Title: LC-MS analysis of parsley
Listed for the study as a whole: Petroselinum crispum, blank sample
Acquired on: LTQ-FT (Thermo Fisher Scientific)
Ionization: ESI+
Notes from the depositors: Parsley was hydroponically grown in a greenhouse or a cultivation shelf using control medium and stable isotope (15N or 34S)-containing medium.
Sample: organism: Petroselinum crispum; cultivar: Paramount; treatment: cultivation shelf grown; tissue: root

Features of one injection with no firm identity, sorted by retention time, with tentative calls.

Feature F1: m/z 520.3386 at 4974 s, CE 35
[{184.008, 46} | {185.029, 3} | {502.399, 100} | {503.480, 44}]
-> Ion formula probably C26H51NO7P+. This scan alone may not settle the call. Some main peaks are unassigned, so the spectrum may be mixed.

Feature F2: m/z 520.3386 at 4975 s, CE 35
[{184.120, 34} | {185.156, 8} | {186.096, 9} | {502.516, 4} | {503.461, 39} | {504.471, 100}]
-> Ion formula probably C26H51NO7P+. This scan alone may not settle the call. Some main peaks are unassigned, so the spectrum may be mixed.

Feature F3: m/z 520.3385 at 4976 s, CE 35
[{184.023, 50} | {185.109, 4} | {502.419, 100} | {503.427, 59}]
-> Ion formula probably C26H51NO7P+. This scan alone may not settle the call. Some main peaks are unassigned, so the spectrum may be mixed.

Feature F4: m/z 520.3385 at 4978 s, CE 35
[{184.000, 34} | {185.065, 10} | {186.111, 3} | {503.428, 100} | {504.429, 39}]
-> Ion formula probably C26H51NO7P+. This scan alone may not settle the call. Some main peaks are unassigned, so the spectrum may be mixed.

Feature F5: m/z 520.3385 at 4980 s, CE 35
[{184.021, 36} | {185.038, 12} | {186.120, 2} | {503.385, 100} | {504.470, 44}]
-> Ion formula probably C26H51NO7P+. This scan alone may not settle the call. Some main peaks are unassigned, so the spectrum may be mixed.

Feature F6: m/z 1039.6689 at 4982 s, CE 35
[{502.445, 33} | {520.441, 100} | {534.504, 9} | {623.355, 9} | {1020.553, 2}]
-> Ion formula probably C52H101N2O14P2+. This ion alone may not settle the call. Some main peaks are unassigned, so the spectrum may be mixed.

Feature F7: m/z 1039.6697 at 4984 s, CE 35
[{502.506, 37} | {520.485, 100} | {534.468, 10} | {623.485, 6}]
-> Ion formula probably C52H101N2O14P2+. This ion alone may not settle the call. Some main peaks are unassigned, so the spectrum may be mixed.

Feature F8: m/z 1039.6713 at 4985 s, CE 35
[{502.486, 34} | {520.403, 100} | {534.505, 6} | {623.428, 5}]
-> Ion formula probably C52H101N2O14P2+. This ion alone may not settle the call. Some main peaks are unassigned, so the spectrum may be mixed.

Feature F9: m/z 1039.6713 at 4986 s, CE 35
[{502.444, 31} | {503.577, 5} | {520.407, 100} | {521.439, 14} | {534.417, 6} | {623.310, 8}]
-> Ion formula probably C52H101N2O14P2+. This ion alone may not settle the call. Some main peaks are unassigned, so the spectrum may be mixed.

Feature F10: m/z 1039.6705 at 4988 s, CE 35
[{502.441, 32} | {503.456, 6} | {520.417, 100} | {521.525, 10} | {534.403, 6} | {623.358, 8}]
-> Ion formula probably C52H101N2O14P2+. This ion alone may not settle the call. Some main peaks are unassigned, so the spectrum may be mixed.

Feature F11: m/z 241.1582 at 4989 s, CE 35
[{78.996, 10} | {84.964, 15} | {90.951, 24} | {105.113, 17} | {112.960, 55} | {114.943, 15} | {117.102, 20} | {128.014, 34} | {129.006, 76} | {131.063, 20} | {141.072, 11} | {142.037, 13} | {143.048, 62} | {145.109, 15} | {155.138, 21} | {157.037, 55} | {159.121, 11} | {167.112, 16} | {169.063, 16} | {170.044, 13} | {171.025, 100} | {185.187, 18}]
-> No formula scored well. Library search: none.

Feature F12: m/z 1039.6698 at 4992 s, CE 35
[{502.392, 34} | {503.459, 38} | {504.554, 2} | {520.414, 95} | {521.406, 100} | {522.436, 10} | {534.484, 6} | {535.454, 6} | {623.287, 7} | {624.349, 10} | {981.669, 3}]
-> Ion formula probably C52H101N2O14P2+. This ion alone may not settle the call. Some main peaks are unassigned, so the spectrum may be mixed.

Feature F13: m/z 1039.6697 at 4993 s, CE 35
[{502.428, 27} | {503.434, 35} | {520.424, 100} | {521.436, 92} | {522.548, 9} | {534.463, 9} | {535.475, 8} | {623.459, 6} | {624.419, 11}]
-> Ion formula probably C52H101N2O14P2+. This ion alone may not settle the call. Some main peaks are unassigned, so the spectrum may be mixed.

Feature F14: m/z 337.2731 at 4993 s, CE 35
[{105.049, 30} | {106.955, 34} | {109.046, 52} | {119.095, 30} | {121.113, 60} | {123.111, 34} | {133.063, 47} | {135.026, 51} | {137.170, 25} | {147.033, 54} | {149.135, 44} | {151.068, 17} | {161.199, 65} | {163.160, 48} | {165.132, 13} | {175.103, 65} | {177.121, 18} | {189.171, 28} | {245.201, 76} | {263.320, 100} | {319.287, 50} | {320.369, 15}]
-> No formula scored well. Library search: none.

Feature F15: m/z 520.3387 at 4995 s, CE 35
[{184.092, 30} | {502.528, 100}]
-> Ion formula probably C26H51NO7P+. This scan alone may not settle the call. Some main peaks are unassigned, so the spectrum may be mixed.

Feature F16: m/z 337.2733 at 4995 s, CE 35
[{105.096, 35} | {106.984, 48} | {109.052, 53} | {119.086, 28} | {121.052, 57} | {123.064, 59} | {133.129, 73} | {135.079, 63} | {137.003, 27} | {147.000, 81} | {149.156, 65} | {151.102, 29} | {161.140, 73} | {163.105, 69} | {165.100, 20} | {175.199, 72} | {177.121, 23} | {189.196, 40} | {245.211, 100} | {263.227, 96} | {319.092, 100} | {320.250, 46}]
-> Small ions: 161.140 C6H17N4O+, 119.086 C9H11+. No formula scored well. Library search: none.

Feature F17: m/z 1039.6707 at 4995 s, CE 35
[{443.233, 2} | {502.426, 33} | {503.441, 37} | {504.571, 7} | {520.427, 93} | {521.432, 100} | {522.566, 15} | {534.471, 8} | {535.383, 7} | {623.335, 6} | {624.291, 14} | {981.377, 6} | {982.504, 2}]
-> Ion formula probably C52H101N2O14P2+. This ion alone may not settle the call. Some main peaks are unassigned, so the spectrum may be mixed.

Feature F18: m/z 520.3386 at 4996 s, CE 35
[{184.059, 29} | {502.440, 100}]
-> Ion formula probably C26H51NO7P+. This scan alone may not settle the call. Some main peaks are unassigned, so the spectrum may be mixed.

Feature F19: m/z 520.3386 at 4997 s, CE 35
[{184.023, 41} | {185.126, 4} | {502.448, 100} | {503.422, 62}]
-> Ion formula probably C26H51NO7P+. This scan alone may not settle the call. Some main peaks are unassigned, so the spectrum may be mixed.

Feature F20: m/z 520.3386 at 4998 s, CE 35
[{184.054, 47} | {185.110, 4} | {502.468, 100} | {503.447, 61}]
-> Ion formula probably C26H51NO7P+. This scan alone may not settle the call. Some main peaks are unassigned, so the spectrum may be mixed.

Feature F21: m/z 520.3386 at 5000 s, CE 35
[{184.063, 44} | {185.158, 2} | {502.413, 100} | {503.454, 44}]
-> Ion formula probably C26H51NO7P+. This scan alone may not settle the call. Some main peaks are unassigned, so the spectrum may be mixed.

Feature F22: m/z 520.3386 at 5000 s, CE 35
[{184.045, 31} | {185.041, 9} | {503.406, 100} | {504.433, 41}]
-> Ion formula probably C26H51NO7P+. This scan alone may not settle the call. Some main peaks are unassigned, so the spectrum may be mixed.
